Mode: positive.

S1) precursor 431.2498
top, over 60%: 70.0654 [C4H8N+]
high, 25 to 60%: 171.1127 [C8H15N2O2+]	74.0602 [C3H8NO+]	199.1076 [C9H15N2O3+]	233.1495 [C10H21N2O4+]
mid, 5 to 25%: 215.1391 [C10H19N2O3+]	431.2498 [C19H35N4O7+ (precursor)]	330.2021 [C15H28N3O5+]	86.0965 [C5H12N+]	72.0810 [C4H10N+]	132.1018 [C6H14NO2+]	84.0445 [C4H6NO+]	300.1546 [C13H22N3O5+]	84.0808 [C5H10N+]	187.1439 [C9H19N2O2+]
low, up to 5%: 153.1021 [C8H13N2O+]	58.0656 [C3H8N+]	56.0499 [C3H6N+]
-> Ion C19H35N4O7+, likely [M+H]+ of C19H34N4O7; structure open. tR 3.6 min.
Candidates for C19H34N4O7 [M+H]+, with the chance of each: CCC(C)C(NC(=O)C(NC(=O)C1CCCN1C(=O)C(N)C(C)O)C(C)O)C(=O)O (in silico), p=7%; CC(C)CC(NC(=O)C(NC(=O)C1CCCN1C(=O)C(N)C(C)O)C(C)O)C(=O)O (in silico), p=6%; not listed, p=87%

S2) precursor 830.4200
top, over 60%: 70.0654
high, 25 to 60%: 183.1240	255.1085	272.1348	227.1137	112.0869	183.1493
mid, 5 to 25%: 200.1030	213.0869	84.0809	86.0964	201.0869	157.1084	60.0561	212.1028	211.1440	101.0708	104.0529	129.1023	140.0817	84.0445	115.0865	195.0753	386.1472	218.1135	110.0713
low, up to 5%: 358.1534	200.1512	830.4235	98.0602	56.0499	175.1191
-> By mass alone: 157.1084 C6H13N4O+, 140.0817 C6H10N3O+, 129.1023 C6H13N2O+, 115.0865 C5H11N2O+, 112.0869 C5H10N3+, 110.0713 C5H8N3+, 101.0708 C4H9N2O+, 86.0964 C5H12N+, 84.0809 C5H10N+, 84.0445 C4H6NO+, 70.0654 C4H8N+. Possible markers: 86.0964 (leucine or isoleucine immonium), 84.0809 (lysine or pipecolate immonium), 70.0654 (proline immonium). tR 3.5 min.

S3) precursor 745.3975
top, over 60%: 131.0815 [C5H11N2O2+]
high, 25 to 60%: 86.0601 [C4H8NO+]	114.0550 [C5H8NO2+]
mid, 5 to 25%: 149.0921 [C5H13N2O3+]	70.0654 [C4H8N+]	116.0705 [C5H10NO2+]	113.0596 [C6H9O2+]	84.0445 [C4H6NO+]
low, up to 5%: 226.1185 [C10H16N3O3+]	113.0709 [C5H9N2O+]
-> [M+H]+ of C33H56N6O13; a weak lead is CC(=CC(=O)N(O)CCCC(N)C(=O)OCCC(C)=CC(=O)N(O)CCCC(N)C(=O)OCCC(C)=CC(=O)N(O)CCCC(N)C(=O)O)CCO or something close to it. Likely class: Carboxylic acids and derivatives. tR 3.8 min.
Candidates for C33H56N6O13 [M+H]+, with the chance of each: CC(=CC(=O)N(O)CCCC(N)C(=O)OCCC(C)=CC(=O)N(O)CCCC(N)C(=O)OCCC(C)=CC(=O)N(O)CCCC(N)C(=O)O)CCO, p=40%; Des(diserylglycyl)ferrirhodin, CC(=CC(=O)N(O)CCCC(N)C(O)=NC(CCCN(O)C(=O)C=C(C)CCO)C(O)=NC(CCCN(O)C(=O)C=C(C)CCO)C(=O)O)CCO, p=17%; not listed, p=43%

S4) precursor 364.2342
top, over 60%: 251.1500 [C12H19N4O2+]
high, 25 to 60%: 364.2343 [C18H30N5O3+ (precursor)]	110.0712 [C5H8N3+]	166.0611 [C7H8N3O2+]	234.1235 [C12H16N3O2+]
mid, 5 to 25%: 178.1337 [C10H16N3+]	223.1553 [C11H19N4O+]	86.0965 [C5H12N+]	346.2236 [C18H28N5O2+ loss of H2O]	70.0654 [C4H8N+]	252.1532	233.1396 [C12H17N4O+]
low, up to 5%: 318.2285 [C17H28N5O+ loss of CH2O2]
-> Ion formula probably C18H30N5O3+. tR 3.8 min.

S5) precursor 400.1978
top, over 60%: 110.0712 [C5H8N3+]	70.0654 [C4H8N+]
high, 25 to 60%: 235.1187 [C11H15N4O2+]	263.1386 [C14H19N2O3+]	364.1766 [C20H22N5O2+ loss of 2 H2O]
mid, 5 to 25%: 382.1871 [C20H24N5O3+ loss of H2O]	400.1975 [C20H26N5O4+ (precursor)]
low, up to 5%: 365.1795	264.1419
-> [M+H]+ of C20H25N5O4; a weak lead is NC(Cc1cnc[nH]1)C(=O)N1CCCC1C(=O)NC(Cc1ccccc1)C(=O)O or something close to it. Likely class: Polypeptides. tR 3.6 min.
Candidates for C20H25N5O4 [M+H]+, with the chance of each: NC(Cc1cnc[nH]1)C(=O)N1CCCC1C(=O)NC(Cc1ccccc1)C(=O)O, p=45%; not listed, p=55%

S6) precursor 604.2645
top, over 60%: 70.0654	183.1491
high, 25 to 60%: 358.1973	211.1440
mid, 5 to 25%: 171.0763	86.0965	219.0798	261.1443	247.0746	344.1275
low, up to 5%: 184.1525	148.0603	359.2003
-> By mass alone: 171.0763 C7H11N2O3+, 86.0965 C5H12N+, 70.0654 C4H8N+. Possible markers: 86.0965 (leucine or isoleucine immonium), 70.0654 (proline immonium). tR 3.7 min.

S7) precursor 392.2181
top, over 60%: 70.0654 [C4H8N+]	279.1335 [C14H19N2O4+]
mid, 5 to 25%: 86.0965 [C5H12N+]	183.1490 [C10H19N2O+]	211.1440 [C11H19N2O2+]	392.2188 [C20H30N3O5+ (precursor)]	280.1367
low, up to 5%: 245.1122 [C10H17N2O5+]
-> [M+H]+ of C20H29N3O5; a weak lead is Ile-Pro-Tyr, CCC(C)C(N)C(=O)N1CCCC1C(=O)NC(Cc1ccc(O)cc1)C(=O)O or something close to it. Likely class: Carboxylic acids and derivatives. tR 3.6 min.
Candidates for C20H29N3O5 [M+H]+, with the chance of each: Ile-Pro-Tyr, CCC(C)C(N)C(=O)N1CCCC1C(=O)NC(Cc1ccc(O)cc1)C(=O)O, p=29%; Leu-Pro-Tyr, CC(C)CC(N)C(=O)N1CCCC1C(=O)NC(Cc1ccc(O)cc1)C(=O)O, p=15%; not listed, p=56%

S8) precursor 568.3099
top, over 60%: 213.1234 [C10H17N2O3+]
high, 25 to 60%: 70.0654 [C4H8N+]	86.0965 [C5H12N+]	243.1087 [C9H15N4O4+]
mid, 5 to 25%: 225.0983 [C9H13N4O3+]	116.0706 [C5H10NO2+]	356.1928 [C15H26N5O5+]	226.0823 [C9H12N3O4+]	198.0873 [C8H12N3O3+]	84.0445 [C4H6NO+]	101.0709 [C4H9N2O+]	181.0607 [C8H9N2O3+]	338.1820	214.1267
low, up to 5%: 311.1707
-> [M+H]+ of C25H41N7O8; a weak lead is CCC(C)C(NC(=O)C(CC(N)=O)NC(=O)C(N)CCC(N)=O)C(=O)N1CCCC1C(=O)N1CCCC1C(=O)O or something close to it. Likely class: Polypeptides. tR 3.5 min.
Candidates for C25H41N7O8 [M+H]+, with the chance of each: CCC(C)C(NC(=O)C(CC(N)=O)NC(=O)C(N)CCC(N)=O)C(=O)N1CCCC1C(=O)N1CCCC1C(=O)O, p=22%; CC(C)CC(NC(=O)C(CC(N)=O)NC(=O)C(N)CCC(N)=O)C(=O)N1CCCC1C(=O)N1CCCC1C(=O)O (in silico), p=4%; not listed, p=74%

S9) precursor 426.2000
top, over 60%: 116.0706 [C5H10NO2+]	136.0757 [C8H10NO+]	120.0807 [C8H10N+]
high, 25 to 60%: 70.0654 [C4H8N+]	283.1437 [C17H19N2O2+]
mid, 5 to 25%: 86.0965 [C5H12N+]	72.0810 [C4H10N+]	129.1021 [C6H13N2O+]	110.0713 [C5H8N3+]	311.1383 [C18H19N2O3+]	84.0809 [C5H10N+]
low, up to 5%: 279.1338 [C14H19N2O4+]	284.1468
-> Likely Phe-Tyr-Pro, NC(Cc1ccccc1)C(=O)NC(Cc1ccc(O)cc1)C(=O)N1CCCC1C(=O)O or a close isomer (C23H27N3O5, [M+H]+). Likely class: Carboxylic acids and derivatives. tR 3.8 min.
Candidates for C23H27N3O5 [M+H]+, with the chance of each: Phe-Tyr-Pro, NC(Cc1ccccc1)C(=O)NC(Cc1ccc(O)cc1)C(=O)N1CCCC1C(=O)O, p=76%; not listed, p=24%

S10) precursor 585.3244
top, over 60%: 169.1334 [C9H17N2O+]	70.0654 [C4H8N+]
high, 25 to 60%: 86.0964 [C5H12N+]	197.1282 [C10H17N2O2+]	328.2226 [C16H30N3O4+]	72.0810 [C4H10N+]
mid, 5 to 25%: 212.1028 [C9H14N3O3+]	84.0444 [C4H6NO+]	240.0976 [C10H14N3O4+]	195.0762 [C9H11N2O3+]	230.1133 [C9H16N3O4+]	83.0604 [C4H7N2+]	231.1701 [C11H23N2O3+]	129.0657 [C5H9N2O2+]	258.1080 [C10H16N3O5+]	247.1284 [C10H19N2O5+]	241.0813 [C10H13N2O5+]	167.0815 [C8H11N2O2+]	338.1337 [C15H20N3O6+]	213.0869 [C9H13N2O4+]	101.0708 [C4H9N2O+]
low, up to 5%: 170.1369	340.1500 [C15H22N3O6+]	102.0549 [C4H8NO2+]
-> [M+H]+ of C26H44N6O9; a weak lead is CC(C)CC(NC(=O)C(NC(=O)C1CCCN1C(=O)C(CCC(=O)O)NC(=O)C(N)CCC(N)=O)C(C)C)C(=O)O or something close to it. tR 3.8 min.
Candidates for C26H44N6O9 [M+H]+, with the chance of each: CC(C)CC(NC(=O)C(NC(=O)C1CCCN1C(=O)C(CCC(=O)O)NC(=O)C(N)CCC(N)=O)C(C)C)C(=O)O, p=10%; not listed, p=90%

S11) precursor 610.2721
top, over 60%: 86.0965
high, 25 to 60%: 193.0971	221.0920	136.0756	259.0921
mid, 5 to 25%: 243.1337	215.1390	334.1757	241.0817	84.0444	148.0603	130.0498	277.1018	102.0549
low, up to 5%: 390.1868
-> By mass alone: 136.0756 C8H10NO+, 130.0498 C5H8NO3+, 102.0549 C4H8NO2+, 86.0965 C5H12N+, 84.0444 C4H6NO+. Possible markers: 136.0756 (tyrosine immonium), 86.0965 (leucine or isoleucine immonium). tR 3.6 min.

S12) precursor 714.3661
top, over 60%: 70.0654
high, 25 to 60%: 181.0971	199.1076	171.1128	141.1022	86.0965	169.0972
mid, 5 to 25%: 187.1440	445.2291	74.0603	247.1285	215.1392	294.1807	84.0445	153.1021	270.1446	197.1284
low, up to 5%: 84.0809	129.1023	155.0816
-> By mass alone: 171.1128 C8H15N2O2+, 169.0972 C8H13N2O2+, 153.1021 C8H13N2O+, 141.1022 C7H13N2O+, 86.0965 C5H12N+, 84.0445 C4H6NO+, 74.0603 C3H8NO+, 70.0654 C4H8N+. Possible markers: 86.0965 (leucine or isoleucine immonium), 70.0654 (proline immonium). tR 3.6 min.

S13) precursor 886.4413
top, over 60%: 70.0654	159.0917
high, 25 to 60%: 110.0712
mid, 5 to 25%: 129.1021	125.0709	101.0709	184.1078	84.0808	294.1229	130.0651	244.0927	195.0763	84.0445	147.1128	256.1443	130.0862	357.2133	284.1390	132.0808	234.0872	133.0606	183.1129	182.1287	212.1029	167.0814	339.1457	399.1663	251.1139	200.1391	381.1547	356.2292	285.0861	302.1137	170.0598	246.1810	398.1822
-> By mass alone: 167.0814 C8H11N2O2+, 159.0917 C10H11N2+, 147.1128 C6H15N2O2+, 132.0808 C9H10N+, 130.0862 C6H12NO2+, 130.0651 C9H8N+, 129.1021 C6H13N2O+, 125.0709 C6H9N2O+, 110.0712 C5H8N3+, 101.0709 C4H9N2O+, 84.0808 C5H10N+, 84.0445 C4H6NO+, 70.0654 C4H8N+. Possible markers: 159.0917 (tryptophan immonium), 130.0651 (indole methylene), 110.0712 (histidine immonium). tR 3.7 min.

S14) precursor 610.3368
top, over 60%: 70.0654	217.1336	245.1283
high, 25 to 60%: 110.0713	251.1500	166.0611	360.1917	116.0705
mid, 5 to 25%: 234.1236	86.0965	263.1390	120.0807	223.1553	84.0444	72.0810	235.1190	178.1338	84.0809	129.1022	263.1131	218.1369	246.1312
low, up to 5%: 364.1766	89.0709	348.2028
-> By mass alone: 129.1022 C6H13N2O+, 120.0807 C8H10N+, 116.0705 C5H10NO2+, 110.0713 C5H8N3+, 86.0965 C5H12N+, 84.0809 C5H10N+, 84.0444 C4H6NO+, 72.0810 C4H10N+, 70.0654 C4H8N+. Possible markers: 110.0713 (histidine immonium), 86.0965 (leucine or isoleucine immonium), 70.0654 (proline immonium). tR 3.8 min.

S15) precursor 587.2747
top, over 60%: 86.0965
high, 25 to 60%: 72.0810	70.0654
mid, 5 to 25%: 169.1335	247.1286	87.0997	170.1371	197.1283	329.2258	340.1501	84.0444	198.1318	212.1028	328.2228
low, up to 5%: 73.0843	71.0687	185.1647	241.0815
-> By mass alone: 169.1335 C9H17N2O+, 86.0965 C5H12N+, 84.0444 C4H6NO+, 72.0810 C4H10N+, 70.0654 C4H8N+. Possible markers: 86.0965 (leucine or isoleucine immonium), 70.0654 (proline immonium). tR 3.8 min.

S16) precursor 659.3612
top, over 60%: 70.0654 [C4H8N+]
high, 25 to 60%: 86.0965 [C5H12N+]	181.0970 [C9H13N2O2+]	199.1076 [C9H15N2O3+]	445.2290 [C19H33N4O8+]	171.1127 [C8H15N2O2+]	187.1440 [C9H19N2O2+]
mid, 5 to 25%: 215.1391 [C10H19N2O3+]	294.1806 [C15H24N3O3+]	247.1286 [C10H19N2O5+]	197.1283 [C10H17N2O2+]	142.1225 [C8H16NO+]	312.1909 [C15H26N3O4+]	74.0602 [C3H8NO+]	446.2314
-> Ion formula probably C29H51N6O11+. The call may need more than this one scan. tR 3.8 min.

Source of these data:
Source given for the study: food fermentation metagenome
Instrument: Q Exactive
Preparation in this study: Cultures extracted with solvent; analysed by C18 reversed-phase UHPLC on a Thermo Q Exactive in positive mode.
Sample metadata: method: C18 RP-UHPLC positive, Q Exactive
Study: cheese cultures - Jan 2018
Repository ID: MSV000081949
